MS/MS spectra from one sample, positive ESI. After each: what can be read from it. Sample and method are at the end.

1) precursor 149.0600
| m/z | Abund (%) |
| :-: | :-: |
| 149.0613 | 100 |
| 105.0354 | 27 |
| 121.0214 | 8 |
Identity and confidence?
The ion is C9H9O2+. This scan alone may not settle the call. Estimated probability 0.98. Observed at 2.1 min.
Structure candidates, most likely first: 2-Hydroxyethyl benzoate, O=C(OCCO)c1ccccc1 as [M+H-H2O]+, p=0.11; Vinyl benzoate, C=COC(=O)c1ccccc1 as [M+H]+, p=0.06; none of these, p=0.83
Annotated peaks: 149.0613 precursor; 105.0354 C7H5O+ (C2H4O lost)

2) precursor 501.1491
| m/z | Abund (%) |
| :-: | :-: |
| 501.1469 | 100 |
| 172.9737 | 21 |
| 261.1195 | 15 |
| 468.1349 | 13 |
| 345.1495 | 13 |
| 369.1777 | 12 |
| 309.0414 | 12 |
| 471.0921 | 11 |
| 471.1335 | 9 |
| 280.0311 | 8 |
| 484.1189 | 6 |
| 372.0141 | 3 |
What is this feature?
Formula candidates: C21H29N2O10S+ (91% of fragment height). Observed at 2.3 min.

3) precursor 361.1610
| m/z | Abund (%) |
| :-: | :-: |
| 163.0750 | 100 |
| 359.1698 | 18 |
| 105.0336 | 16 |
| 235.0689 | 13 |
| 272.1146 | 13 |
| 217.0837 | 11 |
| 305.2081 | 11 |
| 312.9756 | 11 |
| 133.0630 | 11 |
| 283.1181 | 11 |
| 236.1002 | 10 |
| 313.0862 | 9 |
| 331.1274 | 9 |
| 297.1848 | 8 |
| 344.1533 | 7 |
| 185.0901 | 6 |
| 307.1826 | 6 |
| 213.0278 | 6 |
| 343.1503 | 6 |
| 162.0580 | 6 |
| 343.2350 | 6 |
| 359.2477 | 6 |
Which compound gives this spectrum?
Tentative composition C20H25O6+. This scan alone may not settle the call. Estimated probability 0.83. Observed at 2.7 min.
Annotated peaks: 283.1181 C14H19O6+ (C6H6 lost); 217.0837 C13H13O3+ (C7H12O3 lost); 163.0750 C10H11O2+ (C10H14O4 lost); 105.0336 C7H5O+

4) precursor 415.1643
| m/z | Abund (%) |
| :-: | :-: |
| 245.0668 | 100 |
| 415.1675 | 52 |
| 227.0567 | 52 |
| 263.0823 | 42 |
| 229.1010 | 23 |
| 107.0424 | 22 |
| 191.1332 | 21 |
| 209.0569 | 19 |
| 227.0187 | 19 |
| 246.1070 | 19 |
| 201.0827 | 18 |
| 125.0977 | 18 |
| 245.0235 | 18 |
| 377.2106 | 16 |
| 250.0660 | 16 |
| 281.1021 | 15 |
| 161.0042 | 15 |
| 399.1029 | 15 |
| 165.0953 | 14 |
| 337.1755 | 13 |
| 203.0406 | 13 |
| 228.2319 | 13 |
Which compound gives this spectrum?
By mass alone: 125.0977 C8H13O+. Observed at 3.1 min.

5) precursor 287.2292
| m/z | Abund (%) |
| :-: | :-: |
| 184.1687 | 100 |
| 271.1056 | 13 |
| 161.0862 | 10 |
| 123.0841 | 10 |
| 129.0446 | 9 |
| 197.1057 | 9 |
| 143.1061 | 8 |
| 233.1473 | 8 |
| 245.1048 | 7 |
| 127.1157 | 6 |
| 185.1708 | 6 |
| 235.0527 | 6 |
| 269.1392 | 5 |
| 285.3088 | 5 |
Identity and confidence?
Tentative composition C15H31N2O3+. Class: Carboxylic acids and derivatives. This scan alone may not settle the call. Estimated probability 0.73. Observed at 3.2 min.
Structure candidates for C15H30N2O3 [M+H]+, most likely first: carboxymethyl-dimethyl-[3-(octanoylamino)propyl]azanium, CCCCCCCC(=O)NCCC[N+](C)(C)CC(=O)[O-], p=0.29; none of these, p=0.71
Annotated peaks: 184.1687 C11H22NO+ (C4H9NO2 lost); 143.1061 C8H15O2+ (C7H16N2O lost)

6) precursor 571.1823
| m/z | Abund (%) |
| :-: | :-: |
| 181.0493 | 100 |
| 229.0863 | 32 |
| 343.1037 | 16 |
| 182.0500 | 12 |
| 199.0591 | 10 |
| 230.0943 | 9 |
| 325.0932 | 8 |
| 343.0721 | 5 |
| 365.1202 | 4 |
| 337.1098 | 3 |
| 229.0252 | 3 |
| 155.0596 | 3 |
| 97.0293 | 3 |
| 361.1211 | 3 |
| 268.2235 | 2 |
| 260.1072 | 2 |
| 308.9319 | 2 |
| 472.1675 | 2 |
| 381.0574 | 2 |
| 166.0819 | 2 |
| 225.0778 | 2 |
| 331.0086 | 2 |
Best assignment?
[M+H]+ of C29H30O12; a weak lead is COc1cc(C(=O)OCC2OC(Oc3cc(O)cc(C=Cc4ccc(O)cc4)c3)C(O)C(O)C2O)cc(OC)c1O or something close to it. Class: Stilbenes. Estimated probability 0.52. Observed at 3.4 min.
Structure candidates for C29H30O12 [M+H]+, most likely first: COc1cc(C(=O)OCC2OC(Oc3cc(O)cc(C=Cc4ccc(O)cc4)c3)C(O)C(O)C2O)cc(OC)c1O, p=0.36; COc1cc(C(=O)OCC2OC(Oc3ccc(C=Cc4cc(O)cc(O)c4)cc3)C(O)C(O)C2O)cc(OC)c1O (in silico), p=0.04; none of these, p=0.60
Annotated peaks: 365.1202 C18H21O8+; 343.1037 C15H19O9+; 325.0932 C15H17O8+; 229.0863 C14H13O3+; 199.0591 C9H11O5+; 181.0493 C9H9O4+

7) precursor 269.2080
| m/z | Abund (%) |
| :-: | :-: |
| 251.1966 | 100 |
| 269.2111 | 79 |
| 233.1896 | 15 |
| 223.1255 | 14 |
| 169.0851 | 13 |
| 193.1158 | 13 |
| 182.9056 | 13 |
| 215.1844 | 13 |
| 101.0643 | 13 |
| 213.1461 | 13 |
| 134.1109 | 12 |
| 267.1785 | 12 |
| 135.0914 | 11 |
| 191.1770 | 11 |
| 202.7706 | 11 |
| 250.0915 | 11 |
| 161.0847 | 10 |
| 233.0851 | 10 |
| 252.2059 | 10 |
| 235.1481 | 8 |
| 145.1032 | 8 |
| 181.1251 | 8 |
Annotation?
Tentative composition C16H29O3+. This scan alone may not settle the call. Observed at 4.6 min.

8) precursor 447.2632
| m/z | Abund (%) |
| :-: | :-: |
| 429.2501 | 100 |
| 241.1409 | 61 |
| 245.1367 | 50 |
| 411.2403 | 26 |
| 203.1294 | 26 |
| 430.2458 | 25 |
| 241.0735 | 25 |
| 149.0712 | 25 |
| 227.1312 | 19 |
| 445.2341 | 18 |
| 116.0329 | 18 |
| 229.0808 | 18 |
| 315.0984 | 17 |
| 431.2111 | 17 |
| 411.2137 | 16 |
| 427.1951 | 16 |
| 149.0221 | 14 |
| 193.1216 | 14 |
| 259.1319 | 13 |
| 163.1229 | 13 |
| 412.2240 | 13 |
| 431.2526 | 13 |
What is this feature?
Mass differences fit 2 H2O to 411.2403. By mass alone: 116.0329 C4H6NO3+. Observed at 4.6 min.

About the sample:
Species: Homo sapiens
Instrument: maXis
Run details: material: skin swab; clinical group: deceased; extract: 80% methanol; treatment: decomposition of donor body outdoors; method: reverse phase C18, positive ESI, maXis II
Study: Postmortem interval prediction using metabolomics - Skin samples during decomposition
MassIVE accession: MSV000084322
